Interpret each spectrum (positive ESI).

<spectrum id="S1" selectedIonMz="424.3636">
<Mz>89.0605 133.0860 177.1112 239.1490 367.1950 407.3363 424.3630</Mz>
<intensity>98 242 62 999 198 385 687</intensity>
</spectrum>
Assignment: [M+NH4]+ of C22H46O6; probably Laureth-5, CCCCCCCCCCCCOCCOCCOCCOCCOCCO or a near isomer. Likely class: Organooxygen compounds. Observed at 1.6 min.
Assigned peaks: 424.3630: C22H50NO6+ precursor | 407.3363: C22H47O6+ | 239.1490: C10H23O6+
Ranked candidates for C22H46O6 [M+NH4]+: 0.78 Laureth-5, CCCCCCCCCCCCOCCOCCOCCOCCOCCO | 0.04 CCCCCCCCCCC(C)OCCOCCOCCOCCOCCO | 0.18 not listed

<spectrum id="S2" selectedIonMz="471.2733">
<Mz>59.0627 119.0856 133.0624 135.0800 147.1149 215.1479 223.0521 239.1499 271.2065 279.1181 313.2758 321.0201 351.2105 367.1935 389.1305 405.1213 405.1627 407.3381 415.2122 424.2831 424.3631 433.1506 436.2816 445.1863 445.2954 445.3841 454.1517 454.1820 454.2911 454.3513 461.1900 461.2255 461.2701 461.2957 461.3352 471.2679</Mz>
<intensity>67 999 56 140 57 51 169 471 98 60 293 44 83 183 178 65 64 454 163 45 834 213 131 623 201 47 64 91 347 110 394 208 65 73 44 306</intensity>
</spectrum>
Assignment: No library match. No confident formula. Losses from the precursor: C4H8 to 415.2122. Small ions: 119.0856 C9H11+. Observed at 1.6 min.

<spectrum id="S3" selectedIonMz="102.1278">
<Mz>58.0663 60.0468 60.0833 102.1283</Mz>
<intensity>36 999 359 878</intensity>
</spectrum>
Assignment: Best ion formula, uncertain: C6H16N+. Much of the strong signal is not assigned to this ion. Observed at 1.6 min.

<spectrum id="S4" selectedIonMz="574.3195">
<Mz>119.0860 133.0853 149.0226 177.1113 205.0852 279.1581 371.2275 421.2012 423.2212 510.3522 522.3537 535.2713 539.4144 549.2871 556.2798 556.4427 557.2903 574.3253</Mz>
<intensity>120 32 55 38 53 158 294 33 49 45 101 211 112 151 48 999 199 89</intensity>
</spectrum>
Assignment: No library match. No confident formula. Losses from the precursor: NH3 to 557.2903. Small ions: 119.0860 C9H11+. Observed at 1.7 min.

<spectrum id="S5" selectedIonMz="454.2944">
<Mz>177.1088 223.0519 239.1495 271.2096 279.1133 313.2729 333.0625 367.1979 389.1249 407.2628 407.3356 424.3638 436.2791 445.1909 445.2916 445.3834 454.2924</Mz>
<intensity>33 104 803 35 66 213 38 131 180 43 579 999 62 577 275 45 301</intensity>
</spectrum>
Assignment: Best ion formula, uncertain: C21H45NO7P+. Much of the strong signal is not assigned to this ion. Observed at 1.6 min.

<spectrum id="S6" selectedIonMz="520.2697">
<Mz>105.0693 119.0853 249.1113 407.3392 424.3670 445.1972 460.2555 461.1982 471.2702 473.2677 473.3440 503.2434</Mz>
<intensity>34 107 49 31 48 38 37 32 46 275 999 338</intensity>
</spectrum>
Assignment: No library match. No confident formula. Losses from the precursor: NH3 to 503.2434. Small ions: 119.0853 C9H11+. Observed at 1.7 min.

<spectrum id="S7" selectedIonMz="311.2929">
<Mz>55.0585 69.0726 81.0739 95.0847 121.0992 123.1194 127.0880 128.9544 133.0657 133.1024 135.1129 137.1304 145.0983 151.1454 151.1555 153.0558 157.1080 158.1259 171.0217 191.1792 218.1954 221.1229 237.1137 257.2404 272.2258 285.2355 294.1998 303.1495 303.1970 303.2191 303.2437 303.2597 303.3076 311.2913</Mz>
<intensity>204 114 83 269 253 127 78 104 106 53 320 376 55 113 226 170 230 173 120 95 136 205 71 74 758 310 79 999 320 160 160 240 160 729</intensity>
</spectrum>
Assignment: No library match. No confident formula. Observed at 1.7 min.

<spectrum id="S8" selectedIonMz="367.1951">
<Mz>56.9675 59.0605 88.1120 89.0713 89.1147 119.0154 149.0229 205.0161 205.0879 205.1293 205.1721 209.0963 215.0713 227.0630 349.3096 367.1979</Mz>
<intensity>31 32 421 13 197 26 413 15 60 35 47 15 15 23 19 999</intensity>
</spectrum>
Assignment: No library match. No confident formula. Small ions: 88.1120 C5H14N+, 59.0605 C2H7N2+. Observed at 1.6 min.

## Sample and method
Run type: pooled QC
Title: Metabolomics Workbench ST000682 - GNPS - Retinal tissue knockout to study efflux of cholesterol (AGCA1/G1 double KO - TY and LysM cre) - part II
